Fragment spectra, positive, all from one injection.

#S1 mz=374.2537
374.250:50% "C19H36NO6+ (precursor)",
175.222:46%,
173.093:50%,
137.862:53%,
113.059:68% "C6H9O2+",
88.112:100% "C5H14N+",
71.036:44%
Identity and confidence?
Tentative composition C19H36NO6+. This scan alone may not settle the call. Confidence 0.88. The spectrum may be mixed. It comes off at 84 s. Collision energy 30.

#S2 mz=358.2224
188.774:22%,
187.846:26%,
144.102:56% "C7H14NO2+",
126.167:27%,
123.117:32% "C9H15+",
114.923:27%,
102.119:26%,
88.112:54% "C5H14N+",
85.028:100% "C4H5O2+",
73.015:20%
Which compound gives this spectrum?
Tentative composition C18H32NO6+. This scan alone may not settle the call. Confidence 0.83. The spectrum may be mixed. It comes off at 83 s. Collision energy 30.

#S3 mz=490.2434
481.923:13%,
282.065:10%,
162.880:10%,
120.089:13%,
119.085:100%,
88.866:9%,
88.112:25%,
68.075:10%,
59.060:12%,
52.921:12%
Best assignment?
By mass alone: 119.085 C9H11+, 88.112 C5H14N+, 59.060 C2H7N2+. The spectrum may be mixed. It comes off at 89 s. Collision energy 30.

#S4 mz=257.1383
155.106:76% "C9H15O2+",
111.117:100% "C8H15+",
83.916:69%
Which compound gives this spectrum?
Tentative composition C13H21O5+. This scan alone may not settle the call. Confidence 0.73. The spectrum may be mixed. It comes off at 84 s. Collision energy 30.

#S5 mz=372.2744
216.124:46%,
159.103:40% "C11H13N+•",
123.116:100% "C9H15+",
116.107:55% "C6H14NO+",
88.112:88% "C5H14N+",
81.098:42%,
74.096:48% "C4H12N+",
72.057:40%
What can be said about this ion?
Tentative composition C20H38NO5+. Confidence 0.66. The spectrum may be mixed. It comes off at 83 s. Collision energy 30.

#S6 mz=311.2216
231.825:62%,
210.046:70%,
149.059:100% "C9H9O2+",
137.132:76% "C10H17+",
135.083:64%,
123.080:68% "C8H11O+",
109.102:80% "C8H13+",
100.134:62%,
69.070:73% "C5H9+"
What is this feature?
Tentative composition C18H31O4+. This scan alone may not settle the call. Confidence 0.86. The spectrum may be mixed. It comes off at 84 s. Collision energy 30.

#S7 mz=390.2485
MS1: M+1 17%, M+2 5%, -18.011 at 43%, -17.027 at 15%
390.246:28% "C19H36NO7+ (precursor)",
184.170:100% "C11H22NO+",
169.085:28% "C9H13O3+",
167.036:26%,
149.023:30% "C8H5O3+",
88.112:30% "C5H14N+"
What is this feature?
Tentative composition C19H36NO7+. This ion alone may not settle the call. Confidence 0.70. It comes off at 85 s. Collision energy 30.

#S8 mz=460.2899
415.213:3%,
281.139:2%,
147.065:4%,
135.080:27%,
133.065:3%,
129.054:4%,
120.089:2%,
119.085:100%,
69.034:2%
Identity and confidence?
Ranked ion formulas (unconfirmed): C23H42NO8+, score 0.78. Top candidate: [M+NH4]+ of C23H38O8. Under C23H42NO8+: fragments: 147.065 C6H11O4+, 135.080 C9H11O+, 129.054 C6H9O3+, 119.085 C9H11+. The spectrum may be mixed. It comes off at 87 s. Collision energy 30.

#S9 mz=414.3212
119.085:100% "C9H11+"
Identity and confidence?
Tentative composition C23H44NO5+. Confidence 0.51. The spectrum may be mixed. It comes off at 84 s. Collision energy 30.

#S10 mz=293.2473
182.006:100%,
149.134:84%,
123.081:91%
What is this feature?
Tentative composition C19H33O2+. This scan alone may not settle the call. The spectrum may be mixed. It comes off at 89 s. Collision energy 30.

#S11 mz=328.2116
328.211:68% "C17H30NO5+ (precursor)",
155.160:37%,
149.060:100% "C9H9O2+",
135.114:29%,
123.116:30% "C9H15+",
121.999:35%,
60.051:28%,
51.968:32%
Best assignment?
Tentative composition C17H30NO5+. This scan alone may not settle the call. Confidence 0.83. The spectrum may be mixed. It comes off at 83 s. Collision energy 30.

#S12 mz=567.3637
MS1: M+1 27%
567.364:100% "C30H51N2O8+ (precursor)",
485.286:27% "C24H41N2O8+",
285.182:9%,
284.186:16% "C15H26NO4+",
245.149:3% "C11H21N2O4+",
202.107:3% "C9H16NO4+",
166.159:9% "C11H20N+",
123.116:8% "C9H15+",
84.081:11% "C5H10N+",
63.041:6%
Annotation?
Tentative composition C30H51N2O8+. This scan alone may not settle the call. Confidence 0.73. It comes off at 89 s. Collision energy 30.

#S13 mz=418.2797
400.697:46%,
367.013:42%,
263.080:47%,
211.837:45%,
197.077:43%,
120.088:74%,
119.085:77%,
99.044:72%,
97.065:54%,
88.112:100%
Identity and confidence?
Tentative composition C21H40NO7+. This scan alone may not settle the call. The spectrum may be mixed. It comes off at 84 s. Collision energy 30.

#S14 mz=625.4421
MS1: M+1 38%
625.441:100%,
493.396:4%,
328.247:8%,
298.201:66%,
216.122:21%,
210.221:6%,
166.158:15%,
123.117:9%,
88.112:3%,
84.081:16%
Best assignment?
Ranked ion formulas (unconfirmed): C34H61N2O8+, score 0.78. Under C34H61N2O8+: peaks explained: 328.247 C18H34NO4+, 298.201 C16H28NO4+, 216.122 C10H18NO4+, 210.221 C14H28N+, 166.158 C11H20N+, 123.117 C9H15+, 88.112 C5H14N+, 84.081 C5H10N+. It comes off at 88 s. Collision energy 30.

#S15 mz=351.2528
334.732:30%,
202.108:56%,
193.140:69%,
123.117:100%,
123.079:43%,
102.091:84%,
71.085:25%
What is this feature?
By mass alone: 102.091 C5H12NO+, 71.085 C5H11+. The spectrum may be mixed. It comes off at 86 s. Collision energy 30.

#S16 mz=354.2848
188.793:6%,
111.081:6% "C7H11O+",
103.075:100% "C5H11O2+",
59.049:7% "C3H7O+"
Identity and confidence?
C17H40NO6+; most likely C17H36O6 as [M+NH4]+. No structure assigned. This scan alone may not settle the call. Confidence 0.88. The spectrum may be mixed. It comes off at 88 s. Collision energy 30.
Possible structures for C17H36O6 [M+NH4]+ (probability): CCCCOCCOCCOCOCCOCCOCCCC (0.38); none of these (0.62)

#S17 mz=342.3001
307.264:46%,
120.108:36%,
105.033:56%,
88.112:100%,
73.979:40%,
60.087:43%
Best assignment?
Tentative composition C20H40NO3+. The spectrum may be mixed. It comes off at 83 s. Collision energy 30.

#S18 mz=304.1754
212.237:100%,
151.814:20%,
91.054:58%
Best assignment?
Tentative composition C14H26NO6+. This scan alone may not settle the call. The spectrum may be mixed. It comes off at 87 s. Collision energy 30.

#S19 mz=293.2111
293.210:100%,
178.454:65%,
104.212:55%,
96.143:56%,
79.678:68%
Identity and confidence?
Tentative composition C18H29O3+. This scan alone may not settle the call. Some main peaks are unassigned, so the spectrum may be mixed. The spectrum may be mixed. It comes off at 86 s. Collision energy 30.

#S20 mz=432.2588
331.131:4%,
147.065:4%,
135.080:40% "C9H11O+",
133.064:3%,
129.055:7% "C6H9O3+",
120.088:3%,
119.085:100% "C9H11+",
111.044:3%,
88.112:4%,
69.033:4%
Which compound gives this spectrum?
Tentative composition C21H38NO8+. The call may need more than this one scan. Confidence 0.57. The spectrum may be mixed. It comes off at 84 s. Collision energy 30.

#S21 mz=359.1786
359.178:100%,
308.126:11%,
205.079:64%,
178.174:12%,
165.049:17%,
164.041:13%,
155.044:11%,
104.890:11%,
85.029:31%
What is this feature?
Ranked ion formulas (unconfirmed): C20H27N2O2S+, score 0.13. By mass alone: 85.029 C4H5O2+. The spectrum may be mixed. It comes off at 85 s. Collision energy 30.

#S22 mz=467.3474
467.349:100% "C26H47N2O5+ (precursor)",
225.112:98% "C12H17O4+",
184.171:10%,
166.159:44% "C11H20N+",
153.091:10% "C9H13O2+",
102.091:10% "C5H12NO+",
84.081:59% "C5H10N+",
83.086:9% "C6H11+",
81.070:49% "C6H9+",
55.018:66% "C3H3O+"
What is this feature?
Tentative composition C26H47N2O5+. This ion alone may not settle the call. Confidence 0.66. The spectrum may be mixed. It comes off at 89 s. Collision energy 30.

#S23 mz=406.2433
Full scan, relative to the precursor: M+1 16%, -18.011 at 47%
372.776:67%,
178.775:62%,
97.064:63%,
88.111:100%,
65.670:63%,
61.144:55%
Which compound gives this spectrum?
Tentative composition C19H36NO8+. This scan alone may not settle the call. Some main peaks are unassigned, so the spectrum may be mixed. It comes off at 85 s. Collision energy 30.

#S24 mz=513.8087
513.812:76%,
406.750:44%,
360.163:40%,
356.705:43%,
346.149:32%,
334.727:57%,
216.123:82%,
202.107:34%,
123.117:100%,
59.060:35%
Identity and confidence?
By mass alone: 123.117 C9H15+, 59.060 C2H7N2+. The spectrum may be mixed. It comes off at 88 s. Collision energy 30.

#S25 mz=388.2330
231.096:4%,
185.173:2%,
184.169:100% "C11H22NO+",
88.112:5% "C5H14N+",
84.081:5% "C5H10N+"
Best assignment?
Tentative composition C19H34NO7+. This scan alone may not settle the call. Confidence 0.84. The spectrum may be mixed. It comes off at 89 s. Collision energy 30.

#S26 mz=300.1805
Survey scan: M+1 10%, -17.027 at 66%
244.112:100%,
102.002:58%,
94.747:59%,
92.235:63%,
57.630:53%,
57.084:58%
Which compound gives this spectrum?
Tentative composition C15H26NO5+. This scan alone may not settle the call. Some main peaks are unassigned, so the spectrum may be mixed. It comes off at 86 s. Collision energy 30.

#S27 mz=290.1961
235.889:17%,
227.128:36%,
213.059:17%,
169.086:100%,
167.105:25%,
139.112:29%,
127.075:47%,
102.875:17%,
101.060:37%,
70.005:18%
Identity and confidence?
Tentative composition C14H28NO5+. Some main peaks are unassigned, so the spectrum may be mixed. The spectrum may be mixed. It comes off at 87 s. Collision energy 30.

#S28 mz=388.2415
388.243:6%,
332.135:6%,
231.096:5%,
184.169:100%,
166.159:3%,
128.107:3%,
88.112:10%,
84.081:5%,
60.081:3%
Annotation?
Ranked ion formulas (unconfirmed): C22H34N3OS+, score 0.82. Top candidate: [M+H]+ of C22H33N3OS. Under C22H34N3OS+: peaks explained: 184.169 C11H22NO+, 88.112 C5H14N+, 84.081 C5H10N+. The spectrum may be mixed. It comes off at 84 s. Collision energy 30.

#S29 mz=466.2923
466.293:32% "C22H45NO7P+ (precursor)",
225.112:100% "C12H17O4+",
184.073:91% "C5H15NO4P+",
166.160:15%,
156.992:11% "C5H4NO3P+•",
104.107:78% "C5H14NO+",
99.081:19% "C6H11O+",
88.112:16% "C5H14N+",
81.070:44% "C6H9+",
55.018:68% "C3H3O+"
What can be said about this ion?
Tentatively the lipid LPC 14:1 (C22H44NO7P, [M+H]+). Confidence 0.63. The spectrum may be mixed. It comes off at 89 s. Collision energy 30.

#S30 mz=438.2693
391.130:83%,
233.002:73%,
133.086:100% "C6H13O3+",
121.101:75% "C9H13+",
96.129:82%,
88.112:99% "C5H14N+"
What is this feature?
Tentative composition C20H40NO9+. This ion alone may not settle the call. Confidence 0.66. The spectrum may be mixed. It comes off at 89 s. Collision energy 30.

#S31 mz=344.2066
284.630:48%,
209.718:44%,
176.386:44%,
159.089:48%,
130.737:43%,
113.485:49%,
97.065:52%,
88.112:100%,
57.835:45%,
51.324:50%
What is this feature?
Tentative composition C17H30NO6+. This scan alone may not settle the call. Some main peaks are unassigned, so the spectrum may be mixed. The spectrum may be mixed. It comes off at 84 s. Collision energy 30.

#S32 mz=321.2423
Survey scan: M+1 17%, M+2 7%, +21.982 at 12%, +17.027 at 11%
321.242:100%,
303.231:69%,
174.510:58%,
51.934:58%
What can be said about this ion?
Composition C20H33O3+; not identified further. This scan alone may not settle the call. It comes off at 88 s. Collision energy 30.

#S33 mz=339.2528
321.243:100%,
300.866:78%,
267.726:71%,
143.186:75%,
123.117:78% "C9H15+",
123.080:90% "C8H11O+",
121.101:87% "C9H13+",
109.101:100% "C8H13+",
95.085:81% "C7H11+"
Annotation?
Composition C20H35O4+; not identified further. Confidence 0.97. The spectrum may be mixed. It comes off at 86 s. Collision energy 30.
Possible structures for C20H34O4 [M+H]+ (probability): Nuapapuin a methyl ester, COC(=O)C(C)C1CCC(C)(CCC2=C(C)CCCC2(C)C)OO1 (0.22); none of these (0.78)

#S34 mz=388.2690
231.095:6%,
185.172:3%,
184.169:100% "C11H22NO+",
88.112:6% "C5H14N+",
84.081:5% "C5H10N+"
What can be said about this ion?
Tentative composition C20H38NO6+. This scan alone may not settle the call. Confidence 0.75. The spectrum may be mixed. It comes off at 87 s. Collision energy 30.

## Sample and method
Acquired on: Thermo Orbitrap ID-X Tribrid
Run type: pooled QC
Method: positive mode lipidomics, C18
Run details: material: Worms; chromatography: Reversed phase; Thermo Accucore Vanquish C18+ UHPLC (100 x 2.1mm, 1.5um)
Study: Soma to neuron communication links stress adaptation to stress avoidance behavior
